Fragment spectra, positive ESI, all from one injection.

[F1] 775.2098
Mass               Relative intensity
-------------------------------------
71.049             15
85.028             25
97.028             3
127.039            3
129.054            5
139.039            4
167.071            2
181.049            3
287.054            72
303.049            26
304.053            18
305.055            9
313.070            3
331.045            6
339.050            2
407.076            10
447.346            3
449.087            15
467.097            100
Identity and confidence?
By mass alone: 129.054 C6H9O3+, 85.028 C4H5O2+, 71.049 C4H7O+. No formula scored well. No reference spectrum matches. It comes off at 504 s.

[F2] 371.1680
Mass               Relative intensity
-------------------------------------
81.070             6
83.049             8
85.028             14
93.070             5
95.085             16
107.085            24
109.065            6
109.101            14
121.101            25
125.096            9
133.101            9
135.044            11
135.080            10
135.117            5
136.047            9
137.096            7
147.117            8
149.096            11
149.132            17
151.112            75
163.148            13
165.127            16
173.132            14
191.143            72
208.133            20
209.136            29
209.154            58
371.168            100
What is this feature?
Ion formula probably C16H28NaO8+. Another ion of the same compound would help confirm this. (p = 0.68). It comes off at 507 s.

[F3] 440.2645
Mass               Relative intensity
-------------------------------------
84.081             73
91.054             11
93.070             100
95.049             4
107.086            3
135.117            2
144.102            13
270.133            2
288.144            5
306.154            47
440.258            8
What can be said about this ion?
Ion formula probably C23H38NO7+. (p = 0.60). It comes off at 511 s.

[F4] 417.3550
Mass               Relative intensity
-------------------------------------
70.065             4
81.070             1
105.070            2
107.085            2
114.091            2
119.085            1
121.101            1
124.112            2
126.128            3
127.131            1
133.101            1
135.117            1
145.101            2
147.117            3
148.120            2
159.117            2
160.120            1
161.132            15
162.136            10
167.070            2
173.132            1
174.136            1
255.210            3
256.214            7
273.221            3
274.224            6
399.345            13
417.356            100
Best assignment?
Precursor loses H2O to 399.345. Tentatively Tomatidine, CC1CCC2(NC1)OC1CC3C4CCC5CC(O)CCC5(C)C4CCC3(C)C1C2C (C27H45NO2, [M+H]+). What was isolated is the M+1 isotope of that ion. (p = 0.53). It comes off at 511 s.

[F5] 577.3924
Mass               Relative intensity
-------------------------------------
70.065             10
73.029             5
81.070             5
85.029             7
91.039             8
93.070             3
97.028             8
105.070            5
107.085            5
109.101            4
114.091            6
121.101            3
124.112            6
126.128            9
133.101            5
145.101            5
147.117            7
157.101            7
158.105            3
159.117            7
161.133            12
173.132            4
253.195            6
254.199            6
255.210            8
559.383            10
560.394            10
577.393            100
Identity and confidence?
Precursor loses H2O to 559.383. C33H54NO7+; most likely C33H53NO7 as [M+H]+. No structure assigned. Likely class: Steroids and steroid derivatives. What was isolated is the M+1 isotope of that ion. (p = 0.85). It comes off at 512 s.

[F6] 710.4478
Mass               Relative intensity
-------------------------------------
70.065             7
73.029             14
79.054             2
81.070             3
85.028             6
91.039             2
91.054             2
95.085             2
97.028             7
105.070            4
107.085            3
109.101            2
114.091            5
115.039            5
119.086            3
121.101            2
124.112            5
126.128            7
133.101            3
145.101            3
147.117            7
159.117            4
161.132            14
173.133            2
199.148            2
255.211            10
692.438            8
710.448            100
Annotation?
Precursor loses H2O to 692.438. Tentatively CC1CCC2(NC1)OC1CC3C4CCC5CC(OC6OC(CO)C(OC7OCC(O)C(O)C7O)C(O)C6O)CCC5(C)C4CCC3(C)C1C2C or a related isomer (C38H63NO11, [M+H]+). (p = 0.51). It comes off at 514 s.
Structure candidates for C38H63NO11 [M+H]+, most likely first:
0.33 CC1CCC2(NC1)OC1CC3C4CCC5CC(OC6OC(CO)C(OC7OCC(O)C(O)C7O)C(O)C6O)CCC5(C)C4CCC3(C)C1C2C
0.04 CC1CCC2(NC1)OC1CC3C4CCC5CC(OC6OC(CO)C(O)C(OC7OCC(O)C(O)C7O)C6O)CCC5(C)C4CCC3(C)C1C2C
0.03 CC1CCC2(NC1)OC1CC3C4CCC5CC(OC6OC(COC7OCC(O)C(O)C7O)C(O)C(O)C6O)CCC5(C)C4CCC3(C)C1C2C
0.60 something else

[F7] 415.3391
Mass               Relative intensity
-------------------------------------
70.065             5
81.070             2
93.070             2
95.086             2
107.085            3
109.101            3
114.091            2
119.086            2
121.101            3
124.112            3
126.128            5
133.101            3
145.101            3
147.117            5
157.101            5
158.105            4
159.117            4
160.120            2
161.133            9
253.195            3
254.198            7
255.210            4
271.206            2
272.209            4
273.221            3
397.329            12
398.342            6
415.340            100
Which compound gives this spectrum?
Precursor loses H2O to 397.329. Ion formula probably C27H44NO2+. Likely class: Steroids and steroid derivatives. What was isolated is the M+1 isotope of that ion. (p = 0.89). It comes off at 515 s.

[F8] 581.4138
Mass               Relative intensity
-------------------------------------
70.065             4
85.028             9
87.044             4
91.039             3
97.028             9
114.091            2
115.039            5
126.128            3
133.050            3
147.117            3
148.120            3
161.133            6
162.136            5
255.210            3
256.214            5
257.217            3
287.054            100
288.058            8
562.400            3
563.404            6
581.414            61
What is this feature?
By mass alone: 161.133 C12H17+, 115.039 C5H7O3+, 97.028 C5H5O2+, 85.028 C4H5O2+. No formula scored well. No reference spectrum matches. It comes off at 516 s.

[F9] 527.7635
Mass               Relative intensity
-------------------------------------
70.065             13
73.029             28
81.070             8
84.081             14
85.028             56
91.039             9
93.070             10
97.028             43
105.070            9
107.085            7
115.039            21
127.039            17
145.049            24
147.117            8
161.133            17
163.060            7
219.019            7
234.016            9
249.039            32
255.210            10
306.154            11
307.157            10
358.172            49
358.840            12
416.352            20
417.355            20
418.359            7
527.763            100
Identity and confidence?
By mass alone: 145.049 C6H9O4+, 115.039 C5H7O3+, 97.028 C5H5O2+, 85.028 C4H5O2+, 73.029 C3H5O2+. No formula scored well. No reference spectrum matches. It comes off at 516 s.

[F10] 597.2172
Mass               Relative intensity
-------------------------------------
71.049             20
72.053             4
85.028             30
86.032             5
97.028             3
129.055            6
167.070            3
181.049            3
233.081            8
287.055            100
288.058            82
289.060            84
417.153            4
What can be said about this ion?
Ion formula probably C28H37O14+. (p = 0.51). It comes off at 519 s.

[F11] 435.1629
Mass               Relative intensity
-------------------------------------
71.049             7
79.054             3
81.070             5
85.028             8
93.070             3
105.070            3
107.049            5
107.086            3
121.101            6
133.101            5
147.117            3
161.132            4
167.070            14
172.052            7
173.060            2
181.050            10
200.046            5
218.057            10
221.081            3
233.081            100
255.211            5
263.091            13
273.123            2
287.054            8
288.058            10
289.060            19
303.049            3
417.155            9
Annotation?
Tentatively Ciwujiatone, COc1cc(C(=O)C2COC(c3cc(OC)c(O)c(OC)c3)C2CO)cc(OC)c1O or a related isomer (C22H26O9, [M+H]+). (p = 0.51). It comes off at 520 s.
Structure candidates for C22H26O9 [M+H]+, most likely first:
0.41 Ciwujiatone, COc1cc(C(=O)C2COC(c3cc(OC)c(O)c(OC)c3)C2CO)cc(OC)c1O
0.59 something else

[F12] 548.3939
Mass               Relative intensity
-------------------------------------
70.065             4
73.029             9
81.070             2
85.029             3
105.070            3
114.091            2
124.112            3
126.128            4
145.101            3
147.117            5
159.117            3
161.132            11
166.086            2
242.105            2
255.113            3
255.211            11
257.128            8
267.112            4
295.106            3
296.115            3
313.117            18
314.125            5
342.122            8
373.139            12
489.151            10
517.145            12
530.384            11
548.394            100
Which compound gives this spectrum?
Precursor loses H2O to 530.384. By mass alone: 161.132 C12H17+, 147.117 C11H15+, 126.128 C8H16N+, 73.029 C3H5O2+, 70.065 C4H8N+. Often a marker: 70.065 (proline immonium); isomers are possible. No formula scored well. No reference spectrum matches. It comes off at 520 s.

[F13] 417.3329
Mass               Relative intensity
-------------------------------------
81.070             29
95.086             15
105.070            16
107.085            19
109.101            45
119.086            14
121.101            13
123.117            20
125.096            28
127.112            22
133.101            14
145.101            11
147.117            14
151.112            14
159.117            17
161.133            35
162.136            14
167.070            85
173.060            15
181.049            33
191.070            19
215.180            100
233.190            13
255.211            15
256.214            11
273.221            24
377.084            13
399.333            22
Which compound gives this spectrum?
By mass alone: 161.133 C12H17+, 127.112 C8H15O+, 125.096 C8H13O+, 109.101 C8H13+, 81.070 C6H9+. Formula candidates: C22H45N2O5+ (score 0.27, explains 95%). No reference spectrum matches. It comes off at 523 s.

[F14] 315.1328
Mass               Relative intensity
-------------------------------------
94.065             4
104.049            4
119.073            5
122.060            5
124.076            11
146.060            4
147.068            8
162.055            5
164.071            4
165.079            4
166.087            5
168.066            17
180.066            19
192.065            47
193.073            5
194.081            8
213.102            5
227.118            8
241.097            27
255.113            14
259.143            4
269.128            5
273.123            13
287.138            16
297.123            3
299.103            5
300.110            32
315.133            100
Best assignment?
Likely metal adduct ion. (p = 0.64). It comes off at 524 s.

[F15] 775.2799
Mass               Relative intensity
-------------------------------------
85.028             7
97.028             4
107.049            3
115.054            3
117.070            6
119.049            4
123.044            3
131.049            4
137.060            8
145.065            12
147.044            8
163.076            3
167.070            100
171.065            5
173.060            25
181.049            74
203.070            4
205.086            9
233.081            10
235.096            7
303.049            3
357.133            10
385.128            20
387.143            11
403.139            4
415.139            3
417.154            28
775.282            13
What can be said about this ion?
C38H47O17+; most likely C38H46O17 as [M+H]+. No structure assigned. Likely class: Lignan glycosides. (p = 0.80). It comes off at 525 s.

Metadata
Species: Solanum lycopersicum
MS platform: Q Exactive
Preparation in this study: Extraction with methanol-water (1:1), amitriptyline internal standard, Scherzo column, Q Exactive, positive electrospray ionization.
Sample: material: Seedling; method: Scherzo column, positive ESI, Q Exactive; extract: methanol-water (1:1); time: 3 days post planting
Data set: Tomato Endophyte Positive Mode
Accession: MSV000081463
